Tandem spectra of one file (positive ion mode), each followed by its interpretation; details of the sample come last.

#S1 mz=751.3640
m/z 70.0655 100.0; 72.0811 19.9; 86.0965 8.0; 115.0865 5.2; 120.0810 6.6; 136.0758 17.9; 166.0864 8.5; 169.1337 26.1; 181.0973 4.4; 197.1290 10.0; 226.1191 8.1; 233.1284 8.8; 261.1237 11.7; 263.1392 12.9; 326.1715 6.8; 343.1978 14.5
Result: Tentatively CC(C)C(NC(=O)C1CCCN1C(=O)C(N)Cc1ccc(O)cc1)C(=O)NC(CCC(=O)O)C(=O)N1CCCC1C(=O)NC(Cc1ccccc1)C(=O)O or a related isomer (C38H50N6O10, [M+H]+). Likely class: Carboxylic acids and derivatives. Elutes at 5.8 min.
Ranked candidates for C38H50N6O10 [M+H]+: CC(C)C(NC(=O)C1CCCN1C(=O)C(N)Cc1ccc(O)cc1)C(=O)NC(CCC(=O)O)C(=O)N1CCCC1C(=O)NC(Cc1ccccc1)C(=O)O, p=61%; not listed, p=39%
Annotated peaks: 70.0655: C4H8N+; 72.0811: C4H10N+; 86.0965: C5H12N+; 115.0865: C5H11N2O+; 120.0810: C8H10N+; 136.0758: C8H10NO+; 166.0864: C9H12NO2+; 169.1337: C9H17N2O+; 181.0973: C9H13N2O2+; 197.1290: C10H17N2O2+; 226.1191: C10H16N3O3+; 233.1284: C13H17N2O2+; 261.1237: C14H17N2O3+; 263.1392: C14H19N2O3+; 326.1715: C15H24N3O5+

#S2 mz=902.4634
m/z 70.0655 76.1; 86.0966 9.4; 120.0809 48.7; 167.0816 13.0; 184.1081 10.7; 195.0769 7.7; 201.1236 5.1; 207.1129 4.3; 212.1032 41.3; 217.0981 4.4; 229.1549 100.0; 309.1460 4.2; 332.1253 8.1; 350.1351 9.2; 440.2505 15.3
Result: Tentatively CCC(C)C(NC(=O)C1CCCN1C(=O)C(CC(N)=O)NC(=O)C1CCCN1C(=O)C(NC(=O)C(CC(=O)O)NC(=O)C(CO)NC(=O)C(N)Cc1ccccc1)C(C)CC)C(=O)O or a related isomer (C42H63N9O13, [M+H]+). Elutes at 6.0 min.
Ranked candidates for C42H63N9O13 [M+H]+: CCC(C)C(NC(=O)C1CCCN1C(=O)C(CC(N)=O)NC(=O)C1CCCN1C(=O)C(NC(=O)C(CC(=O)O)NC(=O)C(CO)NC(=O)C(N)Cc1ccccc1)C(C)CC)C(=O)O, p=28%; CCC(C)C(NC(=O)C(CC(=O)O)NC(=O)C(CO)NC(=O)C(N)Cc1ccccc1)C(=O)N1CCCC1C(=O)NC(CC(N)=O)C(=O)N1CCCC1C(=O)NC(CC(C)C)C(=O)O (in silico), p=3%; not listed, p=69%
Annotated peaks: 70.0655: C4H8N+; 86.0966: C5H12N+; 120.0809: C8H10N+; 167.0816: C8H11N2O2+; 184.1081: C8H14N3O2+; 195.0769: C9H11N2O3+; 201.1236: C9H17N2O3+; 207.1129: C11H15N2O2+; 212.1032: C9H14N3O3+; 217.0981: C12H13N2O2+; 229.1549: C11H21N2O3+

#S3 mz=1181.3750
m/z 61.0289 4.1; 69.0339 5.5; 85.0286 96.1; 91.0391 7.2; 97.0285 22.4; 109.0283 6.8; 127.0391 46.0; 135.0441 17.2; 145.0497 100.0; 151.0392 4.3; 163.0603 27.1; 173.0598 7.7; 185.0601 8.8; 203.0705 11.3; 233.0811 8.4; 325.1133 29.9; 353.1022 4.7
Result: Fragments with one fitting formula: 163.0603 C6H11O5+, 145.0497 C6H9O4+, 127.0391 C6H7O3+, 109.0283 C6H5O2+, 97.0285 C5H5O2+, 91.0391 C3H7O3+, 85.0286 C4H5O2+, 69.0339 C4H5O+. Often a marker: 163.0603 (hexose oxonium); isomers are possible. No formula scored well. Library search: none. Elutes at 6.2 min.

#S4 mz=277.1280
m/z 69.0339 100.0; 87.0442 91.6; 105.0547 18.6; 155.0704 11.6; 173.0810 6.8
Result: Likely 3R-[3R-(3R-Hydroxybutyryloxy)-butyryloxy)buteric acid, CC(O)CC(=O)OC(C)CC(=O)OC(C)CC(=O)O (C12H20O7, [M+H]+). Elutes at 6.2 min.
Ranked candidates for C12H20O7 [M+H]+: 3R-[3R-(3R-Hydroxybutyryloxy)-butyryloxy)buteric acid, CC(O)CC(=O)OC(C)CC(=O)OC(C)CC(=O)O, p=76%; not listed, p=24%
Annotated peaks: 69.0339: C4H5O+; 87.0442: C4H7O2+; 105.0547: C4H9O3+; 155.0704: C8H11O3+; 173.0810: C8H13O4+

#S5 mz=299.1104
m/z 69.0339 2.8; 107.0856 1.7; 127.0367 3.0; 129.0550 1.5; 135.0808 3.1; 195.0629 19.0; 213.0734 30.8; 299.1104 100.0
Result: Likely 3R-[3R-(3R-Hydroxybutyryloxy)-butyryloxy)buteric acid, CC(O)CC(=O)OC(C)CC(=O)OC(C)CC(=O)O (C12H20O7, [M+Na]+). Elutes at 6.2 min.
Ranked candidates for C12H20O7 [M+Na]+: 3R-[3R-(3R-Hydroxybutyryloxy)-butyryloxy)buteric acid, CC(O)CC(=O)OC(C)CC(=O)OC(C)CC(=O)O, p=71%; not listed, p=29%
Annotated peaks: 69.0339: C4H5O+; 107.0856: C8H11+; 127.0367: C4H8NaO3+; 129.0550: C6H9O3+; 135.0808: C9H11O+; 195.0629: C8H12NaO4+; 213.0734: C8H14NaO5+ loss of C4H6O2; 299.1104: C12H20NaO7+ (precursor)

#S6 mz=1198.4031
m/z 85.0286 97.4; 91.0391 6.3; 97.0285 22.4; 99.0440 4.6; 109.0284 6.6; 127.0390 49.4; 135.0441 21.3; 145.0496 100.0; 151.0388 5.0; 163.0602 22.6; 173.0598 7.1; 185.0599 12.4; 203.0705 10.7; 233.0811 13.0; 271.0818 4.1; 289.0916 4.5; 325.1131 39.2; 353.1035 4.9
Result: Fragments with one fitting formula: 163.0602 C6H11O5+, 145.0496 C6H9O4+, 127.0390 C6H7O3+, 109.0284 C6H5O2+, 97.0285 C5H5O2+, 91.0391 C3H7O3+, 85.0286 C4H5O2+. Often a marker: 163.0602 (hexose oxonium); isomers are possible. No formula scored well. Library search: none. Elutes at 6.2 min.

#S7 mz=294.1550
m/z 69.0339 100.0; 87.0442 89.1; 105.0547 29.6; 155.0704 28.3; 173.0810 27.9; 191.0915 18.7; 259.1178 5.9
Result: Likely 3R-[3R-(3R-Hydroxybutyryloxy)-butyryloxy)buteric acid, CC(O)CC(=O)OC(C)CC(=O)OC(C)CC(=O)O (C12H20O7, [M+NH4]+). Elutes at 6.3 min.
Ranked candidates for C12H20O7 [M+NH4]+: 3R-[3R-(3R-Hydroxybutyryloxy)-butyryloxy)buteric acid, CC(O)CC(=O)OC(C)CC(=O)OC(C)CC(=O)O, p=71%; 2-[3-(4-hydroxybutanoyloxy)butanoyloxy]butanoic acid, CCC(OC(=O)CC(C)OC(=O)CCCO)C(=O)O, p=4%; not listed, p=25%
Annotated peaks: 69.0339: C4H5O+; 87.0442: C4H7O2+; 105.0547: C4H9O3+; 155.0704: C8H11O3+; 173.0810: C8H13O4+; 191.0915: C8H15O5+; 259.1178: C12H19O6+ loss of H2O + NH3

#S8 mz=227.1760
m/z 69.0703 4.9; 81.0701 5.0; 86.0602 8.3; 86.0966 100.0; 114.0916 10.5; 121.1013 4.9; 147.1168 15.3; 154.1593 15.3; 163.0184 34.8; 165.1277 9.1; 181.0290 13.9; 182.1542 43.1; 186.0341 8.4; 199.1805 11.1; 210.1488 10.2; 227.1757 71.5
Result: Tentatively Cyclo(L-leucyl-leucyl), CC(C)CC1NC(=O)C(CC(C)C)NC1=O or a related isomer (C12H22N2O2, [M+H]+). Likely class: Carboxylic acids and derivatives. Elutes at 6.6 min.
Ranked candidates for C12H22N2O2 [M+H]+: Cyclo(L-leucyl-leucyl), CC(C)CC1NC(=O)C(CC(C)C)NC1=O, p=53%; Cyclo-(Leu-Ile), CCC(C)C1N=C(O)C(CC(C)C)N=C1O, p=8%; cyclo(L-isoleucyl-isoleucyl), CCC(C)C1NC(=O)C(C(C)CC)NC1=O, p=4%; not listed, p=35%
Annotated peaks: 69.0703: C5H9+; 81.0701: C6H9+; 86.0602: C4H8NO+; 86.0966: C5H12N+; 114.0916: C6H12NO+; 121.1013: C9H13+; 147.1168: C11H15+ loss of CH8N2O2; 154.1593: C10H20N+ loss of C2H3NO2; 165.1277: C11H17O+ loss of CH6N2O; 182.1542: C11H20NO+ loss of CH3NO; 199.1805: C11H23N2O+ loss of CO; 210.1488: C12H20NO2+ loss of NH3; 227.1757: C12H23N2O2+ (precursor)

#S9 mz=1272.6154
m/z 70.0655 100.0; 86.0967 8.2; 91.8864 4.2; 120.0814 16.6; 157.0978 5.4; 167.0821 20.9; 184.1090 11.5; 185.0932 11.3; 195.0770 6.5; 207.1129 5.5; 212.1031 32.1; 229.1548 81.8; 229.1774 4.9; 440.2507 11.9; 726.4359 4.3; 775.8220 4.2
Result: Fragments with one fitting formula: 167.0821 C8H11N2O2+, 157.0978 C7H13N2O2+, 120.0814 C8H10N+, 86.0967 C5H12N+, 70.0655 C4H8N+. Often a marker: 120.0814 (phenylalanine immonium), 70.0655 (proline immonium); isomers are possible. No formula scored well. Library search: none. Elutes at 6.7 min.

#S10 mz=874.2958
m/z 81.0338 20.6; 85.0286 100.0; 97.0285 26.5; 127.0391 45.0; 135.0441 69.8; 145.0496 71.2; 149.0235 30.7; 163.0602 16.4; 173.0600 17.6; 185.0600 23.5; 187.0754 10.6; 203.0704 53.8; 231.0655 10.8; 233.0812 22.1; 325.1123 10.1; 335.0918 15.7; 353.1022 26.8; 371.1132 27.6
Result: Tentatively OCC1OC(OCC2OC(Oc3cc4c(cc3C3OCC5C(c6ccc7c(c6)OCO7)OCC35)OCO4)C(OC3OC(CO)C(O)C(O)C3O)C(O)C2O)C(O)C(O)C1O or a related isomer (C38H48O22, [M+NH4]+). Elutes at 6.7 min.
Ranked candidates for C38H48O22 [M+NH4]+: OCC1OC(OCC2OC(Oc3cc4c(cc3C3OCC5C(c6ccc7c(c6)OCO7)OCC35)OCO4)C(OC3OC(CO)C(O)C(O)C3O)C(O)C2O)C(O)C(O)C1O, p=24%; OCC1OC(OCC2OC(Oc3cc4c(cc3C3OCC5C(c6ccc7c(c6)OCO7)OCC35)OCO4)C(O)C(OC3OC(CO)C(O)C(O)C3O)C2O)C(O)C(O)C1O, p=12%; OCC1OC(OCC2OC(OCC3OC(Oc4cc5c(cc4C4OCC6C(c7ccc8c(c7)OCO8)OCC46)OCO5)C(O)C(O)C3O)C(O)C(O)C2O)C(O)C(O)C1O, p=11%; OCC1OC(OCC2OC(Oc3cc(C4OCC5C(c6ccc7c(c6)OCO7)OCC45)cc4c3OCO4)C(OC3OC(CO)C(O)C(O)C3O)C(O)C2O)C(O)C(O)C1O, p=5%; not listed, p=48%
Annotated peaks: 81.0338: C5H5O+; 85.0286: C4H5O2+; 97.0285: C5H5O2+; 127.0391: C6H7O3+; 135.0441: C8H7O2+; 145.0496: C6H9O4+; 149.0235: C8H5O3+; 163.0602: C6H11O5+; 173.0600: C11H9O2+; 185.0600: C12H9O2+; 187.0754: C12H11O2+; 203.0704: C12H11O3+; 231.0655: C13H11O4+; 233.0812: C13H13O4+; 325.1123: C12H21O10+; 335.0918: C20H15O5+; 353.1022: C20H17O6+; 371.1132: C20H19O7+

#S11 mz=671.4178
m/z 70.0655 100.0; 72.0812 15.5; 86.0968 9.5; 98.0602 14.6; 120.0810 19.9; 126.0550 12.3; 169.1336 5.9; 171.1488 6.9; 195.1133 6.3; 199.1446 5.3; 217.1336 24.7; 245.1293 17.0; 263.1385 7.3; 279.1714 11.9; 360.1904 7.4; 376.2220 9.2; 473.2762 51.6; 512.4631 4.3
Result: Fragments with one fitting formula: 169.1336 C9H17N2O+, 126.0550 C6H8NO2+, 120.0810 C8H10N+, 98.0602 C5H8NO+, 86.0968 C5H12N+, 72.0812 C4H10N+, 70.0655 C4H8N+. Often a marker: 120.0810 (phenylalanine immonium), 70.0655 (proline immonium); isomers are possible. No formula scored well. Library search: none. Elutes at 6.7 min.

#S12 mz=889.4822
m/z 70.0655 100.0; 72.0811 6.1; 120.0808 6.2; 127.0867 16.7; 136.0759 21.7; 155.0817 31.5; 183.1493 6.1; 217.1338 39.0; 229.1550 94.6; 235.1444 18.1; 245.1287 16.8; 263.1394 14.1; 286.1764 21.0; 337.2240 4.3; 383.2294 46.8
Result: Tentatively CCC(C)C(NC(=O)C1CCCN1C(=O)CNC(=O)C1CCCN1C(=O)C(Cc1ccccc1)NC(=O)C1CCCN1C(=O)C(Cc1ccc(O)cc1)NC(=O)C(N)C(C)C)C(=O)O or a related isomer (C46H64N8O10, [M+H]+). Likely class: Carboxylic acids and derivatives. Elutes at 6.7 min.
Ranked candidates for C46H64N8O10 [M+H]+: CCC(C)C(NC(=O)C1CCCN1C(=O)CNC(=O)C1CCCN1C(=O)C(Cc1ccccc1)NC(=O)C1CCCN1C(=O)C(Cc1ccc(O)cc1)NC(=O)C(N)C(C)C)C(=O)O, p=23%; CCC(C)C(NC(=O)C1CCCN1C(=O)CNC(=O)C1CCCN1C(=O)C(Cc1ccccc1)NC(=O)C1CCCN1C(=O)C(NC(=O)C(N)Cc1ccc(O)cc1)C(C)C)C(=O)O (in silico), p=3%; not listed, p=74%
Annotated peaks: 70.0655: C4H8N+; 72.0811: C4H10N+; 120.0808: C8H10N+; 127.0867: C6H11N2O+; 136.0759: C8H10NO+; 155.0817: C7H11N2O2+; 183.1493: C10H19N2O+; 217.1338: C13H17N2O+; 229.1550: C11H21N2O3+; 235.1444: C13H19N2O2+; 245.1287: C14H17N2O2+; 263.1394: C14H19N2O3+; 286.1764: C13H24N3O4+; 337.2240: C17H29N4O3+

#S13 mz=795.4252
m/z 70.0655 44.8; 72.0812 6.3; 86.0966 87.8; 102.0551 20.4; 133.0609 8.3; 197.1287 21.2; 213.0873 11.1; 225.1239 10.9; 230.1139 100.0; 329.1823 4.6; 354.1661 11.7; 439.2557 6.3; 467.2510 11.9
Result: Likely formula C36H58N8O12 ([M+H]+, ion C36H59N8O12+). Elutes at 6.7 min.
Annotated peaks: 70.0655: C4H8N+; 72.0812: C4H10N+; 86.0966: C5H12N+; 102.0551: C4H8NO2+; 133.0609: C4H9N2O3+; 197.1287: C10H17N2O2+; 213.0873: C9H13N2O4+; 225.1239: C11H17N2O3+; 230.1139: C9H16N3O4+; 329.1823: C14H25N4O5+; 354.1661: C16H24N3O6+

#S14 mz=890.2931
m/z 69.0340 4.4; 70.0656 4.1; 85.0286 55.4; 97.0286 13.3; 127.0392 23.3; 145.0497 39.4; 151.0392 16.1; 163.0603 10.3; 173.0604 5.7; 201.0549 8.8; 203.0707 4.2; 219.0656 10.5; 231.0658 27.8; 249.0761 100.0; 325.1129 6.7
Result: Fragments with one fitting formula: 163.0603 C6H11O5+, 145.0497 C6H9O4+, 127.0392 C6H7O3+, 97.0286 C5H5O2+, 85.0286 C4H5O2+. No formula scored well. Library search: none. Elutes at 7.0 min.

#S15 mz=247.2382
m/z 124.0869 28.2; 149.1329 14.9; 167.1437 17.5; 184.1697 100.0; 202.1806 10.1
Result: Mass differences fit C2H7N to 202.1806. Candidate ion formulas, none certain: C13H31N2O2+ (55% of fragment height). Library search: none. Elutes at 7.1 min.

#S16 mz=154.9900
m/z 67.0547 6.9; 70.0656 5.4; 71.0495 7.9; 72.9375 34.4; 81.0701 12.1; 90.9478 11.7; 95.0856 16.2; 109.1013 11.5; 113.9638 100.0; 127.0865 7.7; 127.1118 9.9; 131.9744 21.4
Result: Probably not a sample metabolite as such: iron adduct ion, FeC4H7N2O+. Elutes at 7.3 min.

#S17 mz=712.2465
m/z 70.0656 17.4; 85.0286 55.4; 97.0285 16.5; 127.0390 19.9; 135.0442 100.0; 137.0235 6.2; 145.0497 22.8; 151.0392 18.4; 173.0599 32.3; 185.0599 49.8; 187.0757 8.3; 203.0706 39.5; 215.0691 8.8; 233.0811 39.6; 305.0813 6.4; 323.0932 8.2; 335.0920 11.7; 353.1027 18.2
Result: Tentatively OCC1OC(OC2C(O)C(CO)OC(Oc3cc4c(cc3C3OCC5C(c6ccc7c(c6)OCO7)OCC35)OCO4)C2O)C(O)C(O)C1O or a related isomer (C32H38O17, [M+NH4]+). Likely class: Lignan glycosides. Elutes at 7.4 min.
Ranked candidates for C32H38O17 [M+NH4]+: Sesaminol glucosyl-(1->2)-glucoside, OCC1OC(OC2C(Oc3cc4c(cc3C3OCC5C(c6ccc7c(c6)OCO7)OCC35)OCO4)OC(CO)C(O)C2O)C(O)C(O)C1O, p=15%; OCC1OC(OC2C(CO)OC(Oc3cc4c(cc3C3OCC5C(c6ccc7c(c6)OCO7)OCC35)OCO4)C(O)C2O)C(O)C(O)C1O, p=14%; OCC1OC(OC2C(O)C(CO)OC(Oc3cc4c(cc3C3OCC5C(c6ccc7c(c6)OCO7)OCC35)OCO4)C2O)C(O)C(O)C1O, p=11%; Neocuscutoside C, OCC1OC(OCC2OC(Oc3cc4c(cc3C3OCC5C(c6ccc7c(c6)OCO7)OCC35)OCO4)C(O)C(O)C2O)C(O)C(O)C1O, p=5%; not listed, p=55%
Annotated peaks: 85.0286: C4H5O2+; 97.0285: C5H5O2+; 127.0390: C6H7O3+; 135.0442: C8H7O2+; 137.0235: C7H5O3+; 145.0497: C6H9O4+; 151.0392: C8H7O3+; 173.0599: C11H9O2+; 185.0599: C12H9O2+; 187.0757: C12H11O2+; 203.0706: C12H11O3+; 233.0811: C13H13O4+; 305.0813: C19H13O4+; 335.0920: C20H15O5+; 353.1027: C20H17O6+

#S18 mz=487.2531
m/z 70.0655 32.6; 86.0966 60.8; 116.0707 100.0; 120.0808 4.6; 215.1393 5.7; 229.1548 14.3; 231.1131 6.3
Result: Best ion formula, uncertain: C25H35N4O6+. Elutes at 7.4 min.
Ranked candidates for C25H34N4O6 [M+H]+: CC(C)CC(NC(=O)C(Cc1ccccc1)NC(=O)C1CCC(=O)N1)C(=O)N1CCCC1C(=O)O (in silico), p=14%; not listed, p=86%
Annotated peaks: 70.0655: C4H8N+; 86.0966: C5H12N+; 116.0707: C5H10NO2+; 120.0808: C8H10N+; 215.1393: C10H19N2O3+; 229.1548: C11H21N2O3+; 231.1131: C13H15N2O2+

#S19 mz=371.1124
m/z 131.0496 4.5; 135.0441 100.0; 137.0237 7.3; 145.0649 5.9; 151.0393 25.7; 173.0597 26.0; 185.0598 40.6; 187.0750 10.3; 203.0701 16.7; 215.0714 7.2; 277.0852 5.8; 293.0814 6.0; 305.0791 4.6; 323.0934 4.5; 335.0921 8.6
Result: Tentatively Oc1c(C2OCC3C(c4ccc5c(c4)OCO5)OCC23)ccc2c1OCO2 or a related isomer (C20H18O7, [M+H]+). Elutes at 7.4 min.
Ranked candidates for C20H18O7 [M+H]+: sesamolin, c1cc2c(cc1OC1OCC3C(c4ccc5c(c4)OCO5)OCC13)OCO2, p=30%; Episesaminol, Oc1cc2c(cc1C1OCC3C(c4ccc5c(c4)OCO5)OCC13)OCO2, p=30%; Oc1cc(C2OCC3C(c4ccc5c(c4)OCO5)OCC23)cc2c1OCO2, p=5%; Oc1c(C2OCC3C(c4ccc5c(c4)OCO5)OCC23)ccc2c1OCO2, p=5%; c1cc2c(cc1C1OCC3C(COC3c3ccc4c(c3)OCO4)O1)OCO2, p=5%; not listed, p=25%
Annotated peaks: 131.0496: C9H7O+; 135.0441: C8H7O2+; 137.0237: C7H5O3+; 145.0649: C10H9O+; 151.0393: C8H7O3+; 173.0597: C11H9O2+; 185.0598: C12H9O2+; 187.0750: C12H11O2+; 203.0701: C12H11O3+; 215.0714: C13H11O3+; 277.0852: C18H13O3+ loss of C2H6O4; 293.0814: C18H13O4+ loss of C2H6O3; 335.0921: C20H15O5+ loss of 2 H2O

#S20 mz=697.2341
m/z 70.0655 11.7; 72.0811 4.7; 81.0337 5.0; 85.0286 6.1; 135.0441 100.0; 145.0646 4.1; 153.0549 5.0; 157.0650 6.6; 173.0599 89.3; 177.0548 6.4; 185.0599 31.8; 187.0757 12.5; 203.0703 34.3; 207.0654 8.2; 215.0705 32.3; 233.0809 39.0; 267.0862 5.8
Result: Fragments with one fitting formula: 85.0286 C4H5O2+, 70.0655 C4H8N+. No formula scored well. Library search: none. Elutes at 7.5 min.

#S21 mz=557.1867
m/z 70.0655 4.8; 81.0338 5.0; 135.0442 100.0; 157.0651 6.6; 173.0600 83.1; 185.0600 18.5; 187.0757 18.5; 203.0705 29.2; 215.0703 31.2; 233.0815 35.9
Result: Best ion formula, uncertain: C25H33O14+. Elutes at 7.5 min.
Annotated peaks: 81.0338: C5H5O+; 135.0442: C8H7O2+; 157.0651: C11H9O+; 173.0600: C11H9O2+; 185.0600: C12H9O2+; 187.0757: C12H11O2+; 203.0705: C12H11O3+; 215.0703: C13H11O3+; 233.0815: C13H13O4+

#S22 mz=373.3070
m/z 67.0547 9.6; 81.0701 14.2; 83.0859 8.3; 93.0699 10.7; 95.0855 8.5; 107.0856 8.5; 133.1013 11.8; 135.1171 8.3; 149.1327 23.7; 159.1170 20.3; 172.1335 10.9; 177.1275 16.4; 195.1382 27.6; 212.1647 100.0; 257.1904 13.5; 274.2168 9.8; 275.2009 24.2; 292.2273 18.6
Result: Fragments with one fitting formula: 172.1335 C9H18NO2+, 159.1170 C12H15+, 149.1327 C11H17+, 135.1171 C10H15+, 133.1013 C10H13+, 107.0856 C8H11+, 95.0855 C7H11+, 93.0699 C7H9+, 83.0859 C6H11+, 81.0701 C6H9+, 67.0547 C5H7+. Candidate ion formulas, none certain: C20H41N2O4+ (85% of fragment height). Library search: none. Elutes at 7.6 min.

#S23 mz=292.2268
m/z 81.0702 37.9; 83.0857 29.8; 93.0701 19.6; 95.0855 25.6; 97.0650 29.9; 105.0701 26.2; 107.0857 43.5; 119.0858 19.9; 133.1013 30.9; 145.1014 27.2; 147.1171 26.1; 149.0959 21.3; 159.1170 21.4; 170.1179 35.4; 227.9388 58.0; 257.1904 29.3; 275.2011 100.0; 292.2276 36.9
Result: Tentatively the lipid FA 18:4;O amide (C18H29NO2, [M+H]+). Elutes at 7.6 min.
Annotated peaks: 81.0702: C6H9+; 83.0857: C6H11+; 93.0701: C7H9+; 95.0855: C7H11+; 97.0650: C6H9O+; 105.0701: C8H9+; 107.0857: C8H11+; 119.0858: C9H11+; 133.1013: C10H13+; 145.1014: C11H13+; 147.1171: C11H15+; 149.0959: C10H13O+; 159.1170: C12H15+; 170.1179: C9H16NO2+; 257.1904: C18H25O+ loss of H2O + NH3; 275.2011: C18H27O2+ loss of NH3; 292.2276: C18H30NO2+ (precursor)

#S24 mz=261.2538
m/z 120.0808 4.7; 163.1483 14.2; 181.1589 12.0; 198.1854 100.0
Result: Best ion formula, uncertain: C14H33N2O2+. Elutes at 7.7 min.
Annotated peaks: 198.1854: C12H24NO+ loss of C2H9NO

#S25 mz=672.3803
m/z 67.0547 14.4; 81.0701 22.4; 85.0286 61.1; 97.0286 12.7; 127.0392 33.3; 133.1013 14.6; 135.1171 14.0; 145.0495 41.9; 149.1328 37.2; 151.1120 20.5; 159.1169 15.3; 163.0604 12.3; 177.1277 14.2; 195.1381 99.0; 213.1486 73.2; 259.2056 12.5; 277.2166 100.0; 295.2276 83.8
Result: Candidate ion formulas, none certain: C30H58NO15+ (100% of fragment height). Assuming C30H58NO15+: peaks explained: 295.2276 C18H31O3+, 277.2166 C18H29O2+, 259.2056 C18H27O+, 213.1486 C12H21O3+, 195.1381 C12H19O2+, 177.1277 C12H17O+, 163.0604 C6H11O5+, 159.1169 C12H15+, 151.1120 C10H15O+, 149.1328 C11H17+, 145.0495 C6H9O4+, 135.1171 C10H15+, 133.1013 C10H13+, 127.0392 C6H7O3+, 97.0286 C5H5O2+, 85.0286 C4H5O2+, 81.0701 C6H9+, 67.0547 C5H7+. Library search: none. Elutes at 7.7 min.

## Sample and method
Sample origin: Bacteroides thetaiotaomicron
MS platform: Q Exactive
Run details: medium: PSB; extract: C18 SPE, methanol-water (1:1); treatment: Buns extract; strain: VPI-5482; time: 0 h; method: C18 reverse phase, positive mode, Q Exactive
Study: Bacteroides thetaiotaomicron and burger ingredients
